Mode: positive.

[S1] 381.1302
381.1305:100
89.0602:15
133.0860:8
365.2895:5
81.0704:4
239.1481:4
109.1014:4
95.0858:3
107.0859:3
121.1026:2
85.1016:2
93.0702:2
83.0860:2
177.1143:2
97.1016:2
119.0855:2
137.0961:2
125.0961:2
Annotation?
Ion formula probably C20H22NaO6+. This scan alone may not settle the call. Estimated probability 0.76. It comes off at 304 s.
Chance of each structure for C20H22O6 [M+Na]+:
pinoresinol, COc1cc(C2OCC3C(c4ccc(O)c(OC)c4)OCC23)ccc1O 0.20
not listed 0.80
Annotated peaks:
381.1305: C20H22NaO6+ (precursor)
137.0961: C9H13O+
133.0860: C6H13O3+
119.0855: C9H11+
109.1014: C8H13+
107.0859: C8H11+
97.1016: C7H13+
95.0858: C7H11+
93.0702: C7H9+
89.0602: C4H9O2+
85.1016: C6H13+
83.0860: C6H11+
81.0704: C6H9+

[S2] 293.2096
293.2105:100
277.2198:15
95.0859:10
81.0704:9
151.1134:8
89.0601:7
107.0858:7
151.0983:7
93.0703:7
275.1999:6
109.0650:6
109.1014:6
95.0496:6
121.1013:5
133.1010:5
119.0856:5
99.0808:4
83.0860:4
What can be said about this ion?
Ion formula C18H29O3+; adduct and structure open. Likely class: Fatty Acyls. Estimated probability 1.00. It comes off at 305 s.
Annotated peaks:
293.2105: C18H29O3+ (precursor)
275.1999: C18H27O2+ (H2O lost)
133.1010: C10H13+ (C8H16O3 lost)
121.1013: C9H13+ (C9H16O3 lost)
119.0856: C9H11+ (C9H18O3 lost)
109.1014: C8H13+ (C10H16O3 lost)
109.0650: C7H9O+ (C11H20O2 lost)
107.0858: C8H11+ (C10H18O3 lost)
99.0808: C6H11O+ (C12H18O2 lost)
95.0859: C7H11+ (C11H18O3 lost)
95.0496: C6H7O+ (C12H22O2 lost)
93.0703: C7H9+
83.0860: C6H11+
81.0704: C6H9+

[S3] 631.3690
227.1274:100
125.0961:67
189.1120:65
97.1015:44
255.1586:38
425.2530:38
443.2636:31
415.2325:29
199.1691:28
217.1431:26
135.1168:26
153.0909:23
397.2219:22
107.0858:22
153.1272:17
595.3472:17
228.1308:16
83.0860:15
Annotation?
Likely formula C32H54O12 ([M+H]+, ion C32H55O12+). Estimated probability 0.77. It comes off at 305 s.
Annotated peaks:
595.3472: C32H51O10+ (2 H2O lost)
443.2636: C23H39O8+ (C9H16O4 lost)
425.2530: C23H37O7+
415.2325: C21H35O8+
397.2219: C21H33O7+
255.1586: C14H23O4+
227.1274: C12H19O4+
217.1431: C11H21O4+
199.1691: C12H23O2+
189.1120: C9H17O4+
153.1272: C10H17O+
153.0909: C9H13O2+
135.1168: C10H15+
107.0858: C8H11+
97.1015: C7H13+
83.0860: C6H11+

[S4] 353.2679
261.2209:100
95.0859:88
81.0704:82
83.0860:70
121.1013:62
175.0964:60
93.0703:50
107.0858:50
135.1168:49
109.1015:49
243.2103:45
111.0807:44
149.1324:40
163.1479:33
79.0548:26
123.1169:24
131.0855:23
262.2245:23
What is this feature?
A weak lead: MG 18:3, C21H36O4, [M+H]+. Estimated probability 0.55. It comes off at 305 s.
Annotated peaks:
261.2209: C18H29O+ (C3H8O3 lost)
243.2103: C18H27+ (C3H10O4 lost)
175.0964: C8H15O4+ (C13H22 lost)
163.1479: C12H19+ (C9H18O4 lost)
149.1324: C11H17+
135.1168: C10H15+
131.0855: C10H11+
123.1169: C9H15+
121.1013: C9H13+
111.0807: C7H11O+
109.1015: C8H13+
107.0858: C8H11+
95.0859: C7H11+
93.0703: C7H9+
83.0860: C6H11+
81.0704: C6H9+
79.0548: C6H7+

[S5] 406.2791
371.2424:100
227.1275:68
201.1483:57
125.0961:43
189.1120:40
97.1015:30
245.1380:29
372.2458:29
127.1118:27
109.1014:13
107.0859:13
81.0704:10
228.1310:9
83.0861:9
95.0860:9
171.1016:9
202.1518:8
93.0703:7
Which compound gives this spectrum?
Ion formula probably C20H40NO7+. It comes off at 306 s.
Annotated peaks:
371.2424: C20H35O6+ (H2O + NH3 lost)
245.1380: C12H21O5+ (C8H19NO2 lost)
201.1483: C11H21O3+
189.1120: C9H17O4+
171.1016: C9H15O3+
127.1118: C8H15O+
109.1014: C8H13+
107.0859: C8H11+
97.1015: C7H13+
95.0860: C7H11+
93.0703: C7H9+
83.0861: C6H11+
81.0704: C6H9+

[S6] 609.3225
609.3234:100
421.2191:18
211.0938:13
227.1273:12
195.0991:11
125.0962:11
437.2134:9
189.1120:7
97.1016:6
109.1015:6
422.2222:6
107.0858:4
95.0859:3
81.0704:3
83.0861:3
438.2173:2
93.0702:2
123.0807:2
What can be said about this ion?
Ion formula probably C30H50NaO11+. It comes off at 306 s.
Annotated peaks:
609.3234: C30H50NaO11+ (precursor)
437.2134: C21H34NaO8+ (C9H16O3 lost)
421.2191: C21H34NaO7+ (C9H16O4 lost)
227.1273: C12H19O4+
211.0938: C9H16NaO4+
195.0991: C9H16NaO3+
189.1120: C9H17O4+
109.1015: C8H13+
107.0858: C8H11+
97.1016: C7H13+
95.0859: C7H11+
93.0702: C7H9+
83.0861: C6H11+
81.0704: C6H9+

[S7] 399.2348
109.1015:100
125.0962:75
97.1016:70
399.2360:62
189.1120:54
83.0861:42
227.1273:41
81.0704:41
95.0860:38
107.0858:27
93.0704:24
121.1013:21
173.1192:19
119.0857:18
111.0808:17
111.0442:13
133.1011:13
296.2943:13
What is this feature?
Likely formula C21H34O7 ([M+H]+, ion C21H35O7+). Estimated probability 0.71. It comes off at 306 s.
Annotated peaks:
399.2360: C21H35O7+ (precursor)
227.1273: C12H19O4+ (C9H16O3 lost)
189.1120: C9H17O4+
133.1011: C10H13+
121.1013: C9H13+
119.0857: C9H11+
111.0808: C7H11O+
111.0442: C6H7O2+
109.1015: C8H13+
107.0858: C8H11+
97.1016: C7H13+
95.0860: C7H11+
93.0704: C7H9+
83.0861: C6H11+
81.0704: C6H9+

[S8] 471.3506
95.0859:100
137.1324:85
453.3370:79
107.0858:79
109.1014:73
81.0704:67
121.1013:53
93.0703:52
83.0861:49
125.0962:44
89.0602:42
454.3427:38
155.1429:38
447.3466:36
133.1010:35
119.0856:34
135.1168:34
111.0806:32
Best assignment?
Ion formula probably C23H51O9+. Another ion of the same compound would help confirm this. Estimated probability 0.79. It comes off at 306 s.
Annotated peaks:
155.1429: C10H19O+
137.1324: C10H17+
135.1168: C10H15+
133.1010: C10H13+
121.1013: C9H13+
119.0856: C9H11+
111.0806: C7H11O+
109.1014: C8H13+
107.0858: C8H11+
95.0859: C7H11+
93.0703: C7H9+
89.0602: C4H9O2+
83.0861: C6H11+
81.0704: C6H9+

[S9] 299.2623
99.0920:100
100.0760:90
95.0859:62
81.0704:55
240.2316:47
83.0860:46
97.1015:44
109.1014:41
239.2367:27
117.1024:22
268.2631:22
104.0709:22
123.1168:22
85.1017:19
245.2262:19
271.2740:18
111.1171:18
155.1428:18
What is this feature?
Fragments with one fitting formula: 99.0920 C5H11N2+, 97.1015 C7H13+, 95.0859 C7H11+, 85.1017 C6H13+, 83.0860 C6H11+, 81.0704 C6H9+. No confident formula. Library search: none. It comes off at 306 s.

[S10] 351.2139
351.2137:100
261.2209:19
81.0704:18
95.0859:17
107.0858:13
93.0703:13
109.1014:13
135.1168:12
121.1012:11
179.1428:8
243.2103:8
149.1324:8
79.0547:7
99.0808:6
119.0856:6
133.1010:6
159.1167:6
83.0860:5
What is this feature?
Ion formula probably C18H32NaO5+. Estimated probability 0.72. It comes off at 306 s.
Annotated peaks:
351.2137: C18H32NaO5+ (precursor)
179.1428: C12H19O+ (C6H13NaO4 lost)
159.1167: C12H15+ (C6H17NaO5 lost)
149.1324: C11H17+
135.1168: C10H15+
133.1010: C10H13+
121.1012: C9H13+
119.0856: C9H11+
109.1014: C8H13+
107.0858: C8H11+
99.0808: C6H11O+
95.0859: C7H11+
93.0703: C7H9+
83.0860: C6H11+
81.0704: C6H9+
79.0547: C6H7+

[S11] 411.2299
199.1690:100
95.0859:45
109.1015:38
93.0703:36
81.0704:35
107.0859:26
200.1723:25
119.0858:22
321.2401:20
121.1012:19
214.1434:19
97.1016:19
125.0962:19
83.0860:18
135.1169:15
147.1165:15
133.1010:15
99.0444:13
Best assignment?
Fragments with one fitting formula: 147.1165 C11H15+, 135.1169 C10H15+, 133.1010 C10H13+, 121.1012 C9H13+, 119.0858 C9H11+, 109.1015 C8H13+, 107.0859 C8H11+, 99.0444 C5H7O2+, 97.1016 C7H13+, 95.0859 C7H11+, 93.0703 C7H9+, 83.0860 C6H11+, 81.0704 C6H9+. Ranked ion formulas (unconfirmed): C21H35N2O4S+ (87% of fragment height). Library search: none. It comes off at 307 s.

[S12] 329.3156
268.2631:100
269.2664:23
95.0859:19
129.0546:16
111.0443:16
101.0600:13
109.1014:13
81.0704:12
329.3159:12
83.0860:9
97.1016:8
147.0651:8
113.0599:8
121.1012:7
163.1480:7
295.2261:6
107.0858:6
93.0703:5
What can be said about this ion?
Likely formula C19H40N2O2 ([M+H]+, ion C19H41N2O2+). This scan alone may not settle the call. Estimated probability 0.72. It comes off at 307 s.
Chance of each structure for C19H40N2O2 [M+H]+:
N,N-dimethyl-3-(tetradecanoylamino)propan-1-amine oxide, CCCCCCCCCCCCCC(=O)NCCC[N+](C)(C)[O-] 0.21
not listed 0.79
Annotated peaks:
329.3159: C19H41N2O2+ (precursor)
268.2631: C17H34NO+ (C2H7NO lost)
163.1480: C12H19+ (C7H22N2O2 lost)
121.1012: C9H13+
113.0599: C6H9O2+
111.0443: C6H7O2+
109.1014: C8H13+
107.0858: C8H11+
101.0600: C5H9O2+
97.1016: C7H13+
95.0859: C7H11+
93.0703: C7H9+
83.0860: C6H11+
81.0704: C6H9+

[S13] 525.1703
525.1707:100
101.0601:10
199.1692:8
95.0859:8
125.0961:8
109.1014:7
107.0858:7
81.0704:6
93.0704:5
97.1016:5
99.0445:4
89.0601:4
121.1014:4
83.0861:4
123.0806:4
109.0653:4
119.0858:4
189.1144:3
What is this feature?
Fragments with one fitting formula: 121.1014 C9H13+, 119.0858 C9H11+, 109.1014 C8H13+, 109.0653 C7H9O+, 107.0858 C8H11+, 101.0601 C5H9O2+, 99.0445 C5H7O2+, 97.1016 C7H13+, 95.0859 C7H11+, 93.0704 C7H9+, 89.0601 C4H9O2+, 83.0861 C6H11+, 81.0704 C6H9+. Ranked ion formulas (unconfirmed): C23H29N2O12+ (96% of fragment height). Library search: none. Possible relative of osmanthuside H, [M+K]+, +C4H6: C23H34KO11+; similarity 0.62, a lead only. It comes off at 307 s.

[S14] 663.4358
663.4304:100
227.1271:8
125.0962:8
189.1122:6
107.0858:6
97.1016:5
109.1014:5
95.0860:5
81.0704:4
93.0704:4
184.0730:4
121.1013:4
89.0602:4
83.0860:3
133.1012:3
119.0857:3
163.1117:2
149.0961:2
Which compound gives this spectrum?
Fragments with one fitting formula: 149.0961 C10H13O+, 133.1012 C10H13+, 121.1013 C9H13+, 119.0857 C9H11+, 109.1014 C8H13+, 107.0858 C8H11+, 97.1016 C7H13+, 95.0860 C7H11+, 93.0704 C7H9+, 89.0602 C4H9O2+, 83.0860 C6H11+, 81.0704 C6H9+. No confident formula. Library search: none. It comes off at 308 s.

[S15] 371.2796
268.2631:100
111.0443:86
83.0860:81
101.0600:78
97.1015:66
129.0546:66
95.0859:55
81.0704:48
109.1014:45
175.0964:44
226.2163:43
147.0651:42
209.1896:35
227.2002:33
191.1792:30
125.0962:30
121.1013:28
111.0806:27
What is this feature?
Ion formula probably C21H39O5+. This scan alone may not settle the call. Estimated probability 0.76. It comes off at 308 s.
Annotated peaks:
227.2002: C14H27O2+ (C7H12O3 lost)
209.1896: C14H25O+ (C7H14O4 lost)
191.1792: C14H23+ (C7H16O5 lost)
175.0964: C8H15O4+ (C13H24O lost)
147.0651: C6H11O4+
129.0546: C6H9O3+
121.1013: C9H13+
111.0806: C7H11O+
111.0443: C6H7O2+
109.1014: C8H13+
101.0600: C5H9O2+
97.1015: C7H13+
95.0859: C7H11+
83.0860: C6H11+
81.0704: C6H9+

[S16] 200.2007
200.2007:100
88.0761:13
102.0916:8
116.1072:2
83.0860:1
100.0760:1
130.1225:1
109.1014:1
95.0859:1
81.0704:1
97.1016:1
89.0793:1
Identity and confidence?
[M+H]+ of C12H25NO; probably Dodecanamide, CCCCCCCCCCCC(N)=O or a near isomer. Estimated probability 0.74. It comes off at 308 s.
Chance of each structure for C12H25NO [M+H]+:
Dodecanamide, CCCCCCCCCCCC(N)=O 0.74
not listed 0.26
Annotated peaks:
200.2007: C12H26NO+ (precursor)
130.1225: C7H16NO+ (C5H10 lost)
116.1072: C6H14NO+ (C6H12 lost)
109.1014: C8H13+ (C4H13NO lost)
102.0916: C5H12NO+ (C7H14 lost)
100.0760: C5H10NO+ (C7H16 lost)
97.1016: C7H13+ (C5H13NO lost)
95.0859: C7H11+ (C5H15NO lost)
88.0761: C4H10NO+ (C8H16 lost)
83.0860: C6H11+ (C6H15NO lost)
81.0704: C6H9+ (C6H17NO lost)

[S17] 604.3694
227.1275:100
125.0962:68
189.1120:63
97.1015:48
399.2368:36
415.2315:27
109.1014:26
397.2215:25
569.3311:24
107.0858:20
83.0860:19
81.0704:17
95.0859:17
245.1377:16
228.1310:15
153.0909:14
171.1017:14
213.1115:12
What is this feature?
Ion formula probably C30H54NO11+. It comes off at 309 s.
Annotated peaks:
569.3311: C30H49O10+ (H2O + NH3 lost)
415.2315: C21H35O8+ (C9H19NO3 lost)
399.2368: C21H35O7+
397.2215: C21H33O7+
245.1377: C12H21O5+
227.1275: C12H19O4+
213.1115: C11H17O4+
189.1120: C9H17O4+
171.1017: C9H15O3+
153.0909: C9H13O2+
109.1014: C8H13+
107.0858: C8H11+
97.1015: C7H13+
95.0859: C7H11+
83.0860: C6H11+
81.0704: C6H9+

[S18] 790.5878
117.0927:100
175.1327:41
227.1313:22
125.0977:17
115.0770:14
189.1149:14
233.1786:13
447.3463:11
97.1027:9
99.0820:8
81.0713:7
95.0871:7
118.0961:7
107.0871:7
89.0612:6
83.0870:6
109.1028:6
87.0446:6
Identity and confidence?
Ion formula probably C39H84NO14+. This scan alone may not settle the call. Much of the strong signal is not assigned to this ion. It comes off at 309 s.

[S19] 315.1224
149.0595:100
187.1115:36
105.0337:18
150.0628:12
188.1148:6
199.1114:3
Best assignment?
[M+H]+ of C18H18O5; probably Diethylene glycol dibenzoate, O=C(OCCOCCOC(=O)c1ccccc1)c1ccccc1 or a near isomer. Estimated probability 0.86. It comes off at 310 s.
Chance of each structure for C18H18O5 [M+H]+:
Diethylene glycol dibenzoate, O=C(OCCOCCOC(=O)c1ccccc1)c1ccccc1 0.41
not listed 0.59
Annotated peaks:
187.1115: C13H15O+ (C5H4O4 lost)
149.0595: C9H9O2+ (C9H10O3 lost)
105.0337: C7H5O+

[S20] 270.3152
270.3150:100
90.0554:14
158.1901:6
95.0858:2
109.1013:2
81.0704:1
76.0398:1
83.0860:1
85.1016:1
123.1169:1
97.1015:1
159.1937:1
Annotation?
Ion formula C18H40N+; adduct and structure open. It comes off at 310 s.

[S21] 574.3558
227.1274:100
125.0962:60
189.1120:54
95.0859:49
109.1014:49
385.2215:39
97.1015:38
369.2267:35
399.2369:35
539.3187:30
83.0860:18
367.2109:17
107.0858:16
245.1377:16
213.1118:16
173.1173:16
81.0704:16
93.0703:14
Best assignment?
Losses from the precursor: H2O + NH3 to 539.3187. Fragments with one fitting formula: 109.1014 C8H13+, 107.0858 C8H11+, 97.1015 C7H13+, 95.0859 C7H11+, 93.0703 C7H9+, 83.0860 C6H11+, 81.0704 C6H9+. No confident formula. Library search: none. It comes off at 311 s.

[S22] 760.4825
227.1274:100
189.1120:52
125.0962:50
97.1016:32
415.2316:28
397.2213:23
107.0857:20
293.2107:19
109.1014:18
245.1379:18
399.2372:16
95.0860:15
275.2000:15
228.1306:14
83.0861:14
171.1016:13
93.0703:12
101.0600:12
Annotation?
Likely formula C39H66O13 ([M+NH4]+, ion C39H70NO13+). Estimated probability 0.86. It comes off at 311 s.
Annotated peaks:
415.2316: C21H35O8+
399.2372: C21H35O7+
397.2213: C21H33O7+
293.2107: C18H29O3+
275.2000: C18H27O2+
245.1379: C12H21O5+
227.1274: C12H19O4+
189.1120: C9H17O4+
171.1016: C9H15O3+
109.1014: C8H13+
107.0857: C8H11+
101.0600: C5H9O2+
97.1016: C7H13+
95.0860: C7H11+
93.0703: C7H9+
83.0861: C6H11+

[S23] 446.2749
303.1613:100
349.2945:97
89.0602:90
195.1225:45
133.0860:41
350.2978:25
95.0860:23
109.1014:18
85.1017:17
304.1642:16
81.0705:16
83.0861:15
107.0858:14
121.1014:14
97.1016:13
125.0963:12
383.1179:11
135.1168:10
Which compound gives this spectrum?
Ion formula C22H40NO8+; adduct and structure open. This scan alone may not settle the call. Estimated probability 0.95. It comes off at 312 s.
Annotated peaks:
195.1225: C8H19O5+
135.1168: C10H15+
133.0860: C6H13O3+
121.1014: C9H13+
109.1014: C8H13+
107.0858: C8H11+
97.1016: C7H13+
95.0860: C7H11+
89.0602: C4H9O2+
85.1017: C6H13+
83.0861: C6H11+
81.0705: C6H9+

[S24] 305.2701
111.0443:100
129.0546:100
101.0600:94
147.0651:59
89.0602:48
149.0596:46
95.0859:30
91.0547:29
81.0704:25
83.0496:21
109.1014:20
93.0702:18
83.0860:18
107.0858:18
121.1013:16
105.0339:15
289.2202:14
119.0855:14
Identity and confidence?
Likely formula C17H36O4 ([M+H]+, ion C17H37O4+). Likely class: Organooxygen compounds. This scan alone may not settle the call. Estimated probability 0.84. It comes off at 312 s.
Chance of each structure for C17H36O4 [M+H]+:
2-[2-(2-undecoxyethoxy)ethoxy]ethanol, CCCCCCCCCCCOCCOCCOCCO 0.38
not listed 0.62
Annotated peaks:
121.1013: C9H13+ (C8H24O4 lost)
119.0855: C9H11+ (C8H26O4 lost)
109.1014: C8H13+ (C9H24O4 lost)
107.0858: C8H11+ (C9H26O4 lost)
101.0600: C5H9O2+
95.0859: C7H11+
93.0702: C7H9+
91.0547: C7H7+
83.0860: C6H11+
83.0496: C5H7O+
81.0704: C6H9+

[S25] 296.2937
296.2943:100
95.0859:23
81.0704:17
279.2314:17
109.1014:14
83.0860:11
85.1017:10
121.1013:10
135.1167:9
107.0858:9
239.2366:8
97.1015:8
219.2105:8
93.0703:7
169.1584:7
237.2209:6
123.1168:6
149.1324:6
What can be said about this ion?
Ion formula probably C19H38NO+. This scan alone may not settle the call. Estimated probability 0.72. It comes off at 312 s.
Annotated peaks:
296.2943: C19H38NO+ (precursor)
239.2366: C16H31O+ (C3H7N lost)
237.2209: C16H29O+ (C3H9N lost)
219.2105: C16H27+ (C3H11NO lost)
169.1584: C11H21O+ (C8H17N lost)
149.1324: C11H17+ (C8H21NO lost)
135.1167: C10H15+ (C9H23NO lost)
123.1168: C9H15+ (C10H23NO lost)
121.1013: C9H13+ (C10H25NO lost)
109.1014: C8H13+ (C11H25NO lost)
107.0858: C8H11+ (C11H27NO lost)
97.1015: C7H13+ (C12H25NO lost)
95.0859: C7H11+
93.0703: C7H9+
85.1017: C6H13+
83.0860: C6H11+
81.0704: C6H9+

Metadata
Listed for the study as a whole: Homo sapiens, environmental samples
Acquired on: Orbitrap (Q-Exactive)
Study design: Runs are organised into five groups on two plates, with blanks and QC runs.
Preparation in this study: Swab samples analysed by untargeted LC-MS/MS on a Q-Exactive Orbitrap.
Material: swab
